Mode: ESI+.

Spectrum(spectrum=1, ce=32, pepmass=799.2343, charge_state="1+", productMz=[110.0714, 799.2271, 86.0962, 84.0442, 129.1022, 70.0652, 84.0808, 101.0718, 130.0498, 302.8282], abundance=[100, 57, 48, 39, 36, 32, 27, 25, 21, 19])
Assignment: Small ions: 130.0498 C5H8NO3+, 129.1022 C6H13N2O+, 110.0714 C5H8N3+, 86.0962 C5H12N+, 84.0808 C5H10N+, 84.0442 C4H6NO+, 70.0652 C4H8N+. Retention time: 6.9 min.

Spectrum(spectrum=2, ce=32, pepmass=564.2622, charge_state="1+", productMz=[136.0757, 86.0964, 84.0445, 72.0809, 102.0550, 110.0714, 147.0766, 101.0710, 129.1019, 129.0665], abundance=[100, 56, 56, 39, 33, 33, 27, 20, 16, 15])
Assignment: Ion formula probably C24H39N5NaO9+. This ion alone may not settle the call. (p = 0.87) The spectrum may be mixed. Retention time: 6.9 min.
Fragment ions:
  147.0766 C5H11N2O3+
  136.0757 C8H10NO+
  129.1019 C6H13N2O+
  129.0665 C5H9N2O2+
  110.0714 C5H8N3+
  102.0550 C4H8NO2+
  101.0710 C4H9N2O+
  86.0964 C5H12N+
  84.0445 C4H6NO+
  72.0809 C4H10N+

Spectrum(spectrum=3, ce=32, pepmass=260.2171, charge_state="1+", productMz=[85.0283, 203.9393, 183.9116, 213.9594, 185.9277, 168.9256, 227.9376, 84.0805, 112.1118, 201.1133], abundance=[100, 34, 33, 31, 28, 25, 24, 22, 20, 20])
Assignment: Small ions: 112.1118 C7H14N+, 84.0805 C5H10N+. The spectrum may be mixed. Retention time: 7.0 min.

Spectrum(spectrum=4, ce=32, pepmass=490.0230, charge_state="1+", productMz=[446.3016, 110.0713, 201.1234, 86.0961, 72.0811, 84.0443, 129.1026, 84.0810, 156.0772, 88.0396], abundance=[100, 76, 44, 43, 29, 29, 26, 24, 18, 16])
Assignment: Small ions: 156.0772 C6H10N3O2+, 129.1026 C6H13N2O+, 110.0713 C5H8N3+, 88.0396 C3H6NO2+, 86.0961 C5H12N+, 84.0810 C5H10N+, 84.0443 C4H6NO+, 72.0811 C4H10N+. The spectrum may be mixed. Retention time: 7.0 min.

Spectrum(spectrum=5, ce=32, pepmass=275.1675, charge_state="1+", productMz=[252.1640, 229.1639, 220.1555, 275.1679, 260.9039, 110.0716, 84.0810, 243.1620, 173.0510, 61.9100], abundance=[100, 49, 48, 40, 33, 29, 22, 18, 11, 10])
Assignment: No confident match or formula. Retention time: 7.0 min.

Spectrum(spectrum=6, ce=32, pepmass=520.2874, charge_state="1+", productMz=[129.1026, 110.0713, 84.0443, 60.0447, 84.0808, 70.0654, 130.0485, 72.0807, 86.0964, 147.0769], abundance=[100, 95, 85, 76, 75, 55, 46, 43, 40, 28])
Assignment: Small ions: 147.0769 C5H11N2O3+, 129.1026 C6H13N2O+, 110.0713 C5H8N3+, 86.0964 C5H12N+, 84.0808 C5H10N+, 84.0443 C4H6NO+, 72.0807 C4H10N+, 70.0654 C4H8N+, 60.0447 C2H6NO+. The spectrum may be mixed. Retention time: 7.1 min.

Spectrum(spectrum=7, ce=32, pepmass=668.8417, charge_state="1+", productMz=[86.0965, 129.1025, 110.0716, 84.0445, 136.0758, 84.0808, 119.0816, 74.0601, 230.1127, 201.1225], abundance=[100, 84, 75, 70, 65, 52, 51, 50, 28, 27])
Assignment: Small ions: 136.0758 C8H10NO+, 129.1025 C6H13N2O+, 119.0816 C4H11N2O2+, 110.0716 C5H8N3+, 86.0965 C5H12N+, 84.0808 C5H10N+, 84.0445 C4H6NO+, 74.0601 C3H8NO+. The spectrum may be mixed. Retention time: 7.1 min.

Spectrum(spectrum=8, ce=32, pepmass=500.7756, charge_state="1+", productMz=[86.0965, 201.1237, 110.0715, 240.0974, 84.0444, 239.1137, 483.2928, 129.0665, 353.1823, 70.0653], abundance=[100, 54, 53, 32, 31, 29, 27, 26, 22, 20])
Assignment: Small ions: 129.0665 C5H9N2O2+, 110.0715 C5H8N3+, 86.0965 C5H12N+, 84.0444 C4H6NO+, 70.0653 C4H8N+. The spectrum may be mixed. Retention time: 7.2 min.

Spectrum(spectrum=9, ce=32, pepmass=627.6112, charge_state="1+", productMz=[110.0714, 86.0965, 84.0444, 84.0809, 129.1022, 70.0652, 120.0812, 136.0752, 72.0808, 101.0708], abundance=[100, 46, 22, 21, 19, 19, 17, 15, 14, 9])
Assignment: Small ions: 129.1022 C6H13N2O+, 120.0812 C8H10N+, 110.0714 C5H8N3+, 101.0708 C4H9N2O+, 86.0965 C5H12N+, 84.0809 C5H10N+, 84.0444 C4H6NO+, 72.0808 C4H10N+, 70.0652 C4H8N+. The spectrum may be mixed. Retention time: 7.2 min.

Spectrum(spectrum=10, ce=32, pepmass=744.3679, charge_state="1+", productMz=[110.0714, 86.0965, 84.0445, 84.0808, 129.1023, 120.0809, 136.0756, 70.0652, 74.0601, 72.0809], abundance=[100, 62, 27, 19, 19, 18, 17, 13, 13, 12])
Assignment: Candidate ion formulas, none certain: C40H48F2N7O5+ (score 0.92, explains 94%). If right, neutral C40H47F2N7O5, [M+H]+. If C40H48F2N7O5+: fragments: 136.0756 C8H10NO+, 129.1023 C6H13N2O+, 120.0809 C8H10N+, 110.0714 C5H8N3+, 86.0965 C5H12N+, 84.0808 C5H10N+, 84.0445 C4H6NO+, 74.0601 C3H8NO+, 72.0809 C4H10N+, 70.0652 C4H8N+. The spectrum may be mixed. Retention time: 7.2 min.

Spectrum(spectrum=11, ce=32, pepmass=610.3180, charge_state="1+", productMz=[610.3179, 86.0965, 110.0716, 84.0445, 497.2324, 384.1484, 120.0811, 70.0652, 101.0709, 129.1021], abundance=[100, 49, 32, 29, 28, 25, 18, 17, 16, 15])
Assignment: Likely formula C25H45N7O9 ([M+Na]+, ion C25H45N7NaO9+). Likely class: Carboxylic acids and derivatives. This ion alone may not settle the call. (p = 0.90) The spectrum may be mixed. Retention time: 7.3 min.
Fragment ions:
  610.3179 precursor
  497.2324 C19H34N6NaO8+ (loss of C6H11NO)
  129.1021 C6H13N2O+
  120.0811 C8H10N+
  110.0716 C5H8N3+
  101.0709 C4H9N2O+
  86.0965 C5H12N+
  84.0445 C4H6NO+
  70.0652 C4H8N+

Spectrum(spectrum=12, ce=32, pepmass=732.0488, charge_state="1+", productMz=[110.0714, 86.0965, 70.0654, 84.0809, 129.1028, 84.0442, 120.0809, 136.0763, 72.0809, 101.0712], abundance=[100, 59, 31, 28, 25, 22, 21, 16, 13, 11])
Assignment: Small ions: 136.0763 C8H10NO+, 129.1028 C6H13N2O+, 120.0809 C8H10N+, 110.0714 C5H8N3+, 101.0712 C4H9N2O+, 86.0965 C5H12N+, 84.0809 C5H10N+, 84.0442 C4H6NO+, 72.0809 C4H10N+, 70.0654 C4H8N+. The spectrum may be mixed. Retention time: 7.3 min.

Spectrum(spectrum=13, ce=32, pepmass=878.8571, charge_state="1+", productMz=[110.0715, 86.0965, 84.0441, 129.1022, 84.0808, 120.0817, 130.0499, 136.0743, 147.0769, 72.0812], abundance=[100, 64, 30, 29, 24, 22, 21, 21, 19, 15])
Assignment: Small ions: 147.0769 C5H11N2O3+, 130.0499 C5H8NO3+, 129.1022 C6H13N2O+, 110.0715 C5H8N3+, 86.0965 C5H12N+, 84.0808 C5H10N+, 84.0441 C4H6NO+, 72.0812 C4H10N+. Retention time: 7.3 min.

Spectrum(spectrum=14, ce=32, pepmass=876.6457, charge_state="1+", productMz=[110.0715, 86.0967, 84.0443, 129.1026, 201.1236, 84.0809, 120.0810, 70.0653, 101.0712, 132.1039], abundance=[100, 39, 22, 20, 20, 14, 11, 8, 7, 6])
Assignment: Small ions: 129.1026 C6H13N2O+, 120.0810 C8H10N+, 110.0715 C5H8N3+, 101.0712 C4H9N2O+, 86.0967 C5H12N+, 84.0809 C5H10N+, 84.0443 C4H6NO+, 70.0653 C4H8N+. The spectrum may be mixed. Retention time: 7.3 min.

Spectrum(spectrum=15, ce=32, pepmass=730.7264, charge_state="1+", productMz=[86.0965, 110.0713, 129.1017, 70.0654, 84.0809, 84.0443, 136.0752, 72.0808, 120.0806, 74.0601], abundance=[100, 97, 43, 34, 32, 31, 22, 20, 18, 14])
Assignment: Small ions: 120.0806 C8H10N+, 110.0713 C5H8N3+, 86.0965 C5H12N+, 84.0809 C5H10N+, 84.0443 C4H6NO+, 74.0601 C3H8NO+, 72.0808 C4H10N+, 70.0654 C4H8N+. Retention time: 7.3 min.

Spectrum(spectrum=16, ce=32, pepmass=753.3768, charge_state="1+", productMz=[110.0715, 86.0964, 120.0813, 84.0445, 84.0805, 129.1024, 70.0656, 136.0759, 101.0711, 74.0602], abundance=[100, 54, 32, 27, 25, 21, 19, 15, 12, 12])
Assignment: Small ions: 136.0759 C8H10NO+, 129.1024 C6H13N2O+, 120.0813 C8H10N+, 110.0715 C5H8N3+, 101.0711 C4H9N2O+, 86.0964 C5H12N+, 84.0805 C5H10N+, 84.0445 C4H6NO+, 74.0602 C3H8NO+, 70.0656 C4H8N+. The spectrum may be mixed. Retention time: 7.4 min.

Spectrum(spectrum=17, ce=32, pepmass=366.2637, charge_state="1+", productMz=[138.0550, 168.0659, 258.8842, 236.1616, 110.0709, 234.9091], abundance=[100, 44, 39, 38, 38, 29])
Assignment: Ion formula probably C21H36NO4+. (p = 0.51). Retention time: 7.4 min.
Fragment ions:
  168.0659 C8H10NO3+ (loss of C13H26O)
  138.0550 C7H8NO2+

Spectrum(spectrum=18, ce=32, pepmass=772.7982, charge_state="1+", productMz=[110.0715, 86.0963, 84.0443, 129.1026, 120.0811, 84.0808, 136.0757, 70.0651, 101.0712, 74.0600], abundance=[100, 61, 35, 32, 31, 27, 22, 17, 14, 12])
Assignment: Small ions: 136.0757 C8H10NO+, 129.1026 C6H13N2O+, 120.0811 C8H10N+, 110.0715 C5H8N3+, 101.0712 C4H9N2O+, 86.0963 C5H12N+, 84.0808 C5H10N+, 84.0443 C4H6NO+, 74.0600 C3H8NO+, 70.0651 C4H8N+. The spectrum may be mixed. Retention time: 7.4 min.

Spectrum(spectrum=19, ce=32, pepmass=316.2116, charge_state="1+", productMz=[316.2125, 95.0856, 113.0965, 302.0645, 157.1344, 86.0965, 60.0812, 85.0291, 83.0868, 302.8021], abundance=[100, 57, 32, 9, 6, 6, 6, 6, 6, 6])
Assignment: Likely formula C16H29NO5 ([M+H]+, ion C16H30NO5+). (p = 0.85). Retention time: 7.4 min.
Fragment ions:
  316.2125 precursor
  113.0965 C7H13O+
  95.0856 C7H11+
  86.0965 C5H12N+
  85.0291 C4H5O2+
  60.0812 C3H10N+

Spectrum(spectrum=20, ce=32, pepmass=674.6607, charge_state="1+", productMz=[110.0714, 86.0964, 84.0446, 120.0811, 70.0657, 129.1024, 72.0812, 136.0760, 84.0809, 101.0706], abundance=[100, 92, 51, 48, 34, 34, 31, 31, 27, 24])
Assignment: Small ions: 136.0760 C8H10NO+, 129.1024 C6H13N2O+, 120.0811 C8H10N+, 110.0714 C5H8N3+, 101.0706 C4H9N2O+, 86.0964 C5H12N+, 84.0809 C5H10N+, 84.0446 C4H6NO+, 72.0812 C4H10N+, 70.0657 C4H8N+. The spectrum may be mixed. Retention time: 7.4 min.

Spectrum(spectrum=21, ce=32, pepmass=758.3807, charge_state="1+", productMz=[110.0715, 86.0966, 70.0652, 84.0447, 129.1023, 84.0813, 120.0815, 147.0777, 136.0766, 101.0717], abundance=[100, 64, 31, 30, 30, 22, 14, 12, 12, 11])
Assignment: Small ions: 129.1023 C6H13N2O+, 110.0715 C5H8N3+, 86.0966 C5H12N+, 84.0813 C5H10N+, 84.0447 C4H6NO+, 70.0652 C4H8N+. The spectrum may be mixed. Retention time: 7.5 min.

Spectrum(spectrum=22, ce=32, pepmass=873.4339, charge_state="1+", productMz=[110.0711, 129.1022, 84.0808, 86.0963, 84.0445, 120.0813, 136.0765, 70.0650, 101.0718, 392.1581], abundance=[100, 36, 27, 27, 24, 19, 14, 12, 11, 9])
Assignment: Small ions: 129.1022 C6H13N2O+, 120.0813 C8H10N+, 110.0711 C5H8N3+, 86.0963 C5H12N+, 84.0808 C5H10N+, 84.0445 C4H6NO+, 70.0650 C4H8N+. The spectrum may be mixed. Retention time: 7.5 min.

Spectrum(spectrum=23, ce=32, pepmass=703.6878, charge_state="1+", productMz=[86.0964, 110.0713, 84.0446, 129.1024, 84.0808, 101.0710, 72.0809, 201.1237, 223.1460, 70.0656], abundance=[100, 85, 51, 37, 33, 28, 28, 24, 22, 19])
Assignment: Small ions: 129.1024 C6H13N2O+, 110.0713 C5H8N3+, 101.0710 C4H9N2O+, 86.0964 C5H12N+, 84.0808 C5H10N+, 84.0446 C4H6NO+, 72.0809 C4H10N+, 70.0656 C4H8N+. The spectrum may be mixed. Retention time: 7.5 min.

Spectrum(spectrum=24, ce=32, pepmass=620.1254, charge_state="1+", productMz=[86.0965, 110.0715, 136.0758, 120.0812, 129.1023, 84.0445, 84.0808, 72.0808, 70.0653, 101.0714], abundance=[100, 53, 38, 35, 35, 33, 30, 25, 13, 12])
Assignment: Small ions: 136.0758 C8H10NO+, 129.1023 C6H13N2O+, 120.0812 C8H10N+, 110.0715 C5H8N3+, 101.0714 C4H9N2O+, 86.0965 C5H12N+, 84.0808 C5H10N+, 84.0445 C4H6NO+, 72.0808 C4H10N+, 70.0653 C4H8N+. The spectrum may be mixed. Retention time: 7.5 min.

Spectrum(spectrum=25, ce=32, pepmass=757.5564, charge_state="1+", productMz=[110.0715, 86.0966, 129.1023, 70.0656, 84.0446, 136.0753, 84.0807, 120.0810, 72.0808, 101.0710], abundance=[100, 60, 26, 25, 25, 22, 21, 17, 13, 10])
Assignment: Small ions: 129.1023 C6H13N2O+, 120.0810 C8H10N+, 110.0715 C5H8N3+, 101.0710 C4H9N2O+, 86.0966 C5H12N+, 84.0807 C5H10N+, 84.0446 C4H6NO+, 72.0808 C4H10N+, 70.0656 C4H8N+. The spectrum may be mixed. Retention time: 7.6 min.

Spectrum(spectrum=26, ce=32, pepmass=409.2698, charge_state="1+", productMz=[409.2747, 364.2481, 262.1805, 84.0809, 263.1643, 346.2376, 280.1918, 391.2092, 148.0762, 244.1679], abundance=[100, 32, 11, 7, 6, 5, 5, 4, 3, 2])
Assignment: Neutral losses: CH3NO to 364.2481. Candidate ion formulas, none certain: C22H37N2O5+ (score 0.81, explains 86%). If C22H37N2O5+: fragments: 364.2481 C21H34NO4+, 346.2376 C21H32NO3+, 280.1918 C16H26NO3+, 263.1643 C16H23O3+, 262.1805 C16H24NO2+, 148.0762 C9H10NO+, 84.0809 C5H10N+. Retention time: 7.6 min.

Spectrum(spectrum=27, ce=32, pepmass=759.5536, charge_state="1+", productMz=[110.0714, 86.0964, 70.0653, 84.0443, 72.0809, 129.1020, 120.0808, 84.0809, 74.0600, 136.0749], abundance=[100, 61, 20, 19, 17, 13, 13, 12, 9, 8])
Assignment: Small ions: 129.1020 C6H13N2O+, 120.0808 C8H10N+, 110.0714 C5H8N3+, 86.0964 C5H12N+, 84.0809 C5H10N+, 84.0443 C4H6NO+, 74.0600 C3H8NO+, 72.0809 C4H10N+, 70.0653 C4H8N+. The spectrum may be mixed. Retention time: 7.6 min.

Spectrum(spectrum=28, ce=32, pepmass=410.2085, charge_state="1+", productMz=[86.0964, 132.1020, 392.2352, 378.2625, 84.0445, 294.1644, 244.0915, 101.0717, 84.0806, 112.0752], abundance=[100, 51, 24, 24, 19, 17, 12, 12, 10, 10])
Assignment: Small ions: 132.1020 C6H14NO2+, 86.0964 C5H12N+, 84.0806 C5H10N+, 84.0445 C4H6NO+. Candidate ion formulas, none certain: C18H33N3NaO4S+ (score 0.15, explains 68%). Retention time: 7.7 min.

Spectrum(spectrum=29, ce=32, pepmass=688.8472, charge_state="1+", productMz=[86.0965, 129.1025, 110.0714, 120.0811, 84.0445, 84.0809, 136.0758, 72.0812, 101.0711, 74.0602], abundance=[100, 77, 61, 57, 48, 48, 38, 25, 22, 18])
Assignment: Small ions: 136.0758 C8H10NO+, 129.1025 C6H13N2O+, 120.0811 C8H10N+, 110.0714 C5H8N3+, 101.0711 C4H9N2O+, 86.0965 C5H12N+, 84.0809 C5H10N+, 84.0445 C4H6NO+, 74.0602 C3H8NO+, 72.0812 C4H10N+. Retention time: 7.7 min.

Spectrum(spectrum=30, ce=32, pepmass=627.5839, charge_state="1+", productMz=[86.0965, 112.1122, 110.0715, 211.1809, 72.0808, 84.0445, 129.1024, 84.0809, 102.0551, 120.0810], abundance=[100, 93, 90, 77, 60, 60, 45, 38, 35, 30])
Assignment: Small ions: 129.1024 C6H13N2O+, 120.0810 C8H10N+, 112.1122 C7H14N+, 110.0715 C5H8N3+, 102.0551 C4H8NO2+, 86.0965 C5H12N+, 84.0809 C5H10N+, 84.0445 C4H6NO+, 72.0808 C4H10N+. The spectrum may be mixed. Retention time: 7.7 min.

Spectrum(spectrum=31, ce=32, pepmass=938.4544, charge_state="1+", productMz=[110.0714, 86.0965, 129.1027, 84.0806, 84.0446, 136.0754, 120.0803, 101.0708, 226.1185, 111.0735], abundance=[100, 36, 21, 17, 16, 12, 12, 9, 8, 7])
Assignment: Small ions: 136.0754 C8H10NO+, 129.1027 C6H13N2O+, 110.0714 C5H8N3+, 101.0708 C4H9N2O+, 86.0965 C5H12N+, 84.0806 C5H10N+, 84.0446 C4H6NO+. The spectrum may be mixed. Retention time: 7.7 min.

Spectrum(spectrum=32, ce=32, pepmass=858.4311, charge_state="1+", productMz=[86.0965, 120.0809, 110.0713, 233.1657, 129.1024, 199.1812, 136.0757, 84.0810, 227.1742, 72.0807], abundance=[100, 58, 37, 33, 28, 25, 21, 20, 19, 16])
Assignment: Small ions: 136.0757 C8H10NO+, 129.1024 C6H13N2O+, 120.0809 C8H10N+, 110.0713 C5H8N3+, 86.0965 C5H12N+, 84.0810 C5H10N+, 72.0807 C4H10N+. Retention time: 7.7 min.

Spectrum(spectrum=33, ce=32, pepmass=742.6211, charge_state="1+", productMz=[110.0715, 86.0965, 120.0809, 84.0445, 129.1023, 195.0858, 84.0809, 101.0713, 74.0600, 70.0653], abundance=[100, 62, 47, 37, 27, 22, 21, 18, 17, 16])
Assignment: Small ions: 129.1023 C6H13N2O+, 120.0809 C8H10N+, 110.0715 C5H8N3+, 101.0713 C4H9N2O+, 86.0965 C5H12N+, 84.0809 C5H10N+, 84.0445 C4H6NO+, 74.0600 C3H8NO+, 70.0653 C4H8N+. The spectrum may be mixed. Retention time: 7.7 min.

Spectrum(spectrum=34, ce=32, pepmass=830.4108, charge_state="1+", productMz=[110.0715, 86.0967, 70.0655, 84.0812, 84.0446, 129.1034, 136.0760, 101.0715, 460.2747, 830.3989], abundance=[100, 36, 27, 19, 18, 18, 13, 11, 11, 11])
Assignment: Small ions: 136.0760 C8H10NO+, 110.0715 C5H8N3+, 101.0715 C4H9N2O+, 86.0967 C5H12N+, 84.0812 C5H10N+, 84.0446 C4H6NO+, 70.0655 C4H8N+. The spectrum may be mixed. Retention time: 7.7 min.

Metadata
Mass spectrometer: Thermo Q Exactive HF-X Orbitrap
Run type: pooled QC
Sample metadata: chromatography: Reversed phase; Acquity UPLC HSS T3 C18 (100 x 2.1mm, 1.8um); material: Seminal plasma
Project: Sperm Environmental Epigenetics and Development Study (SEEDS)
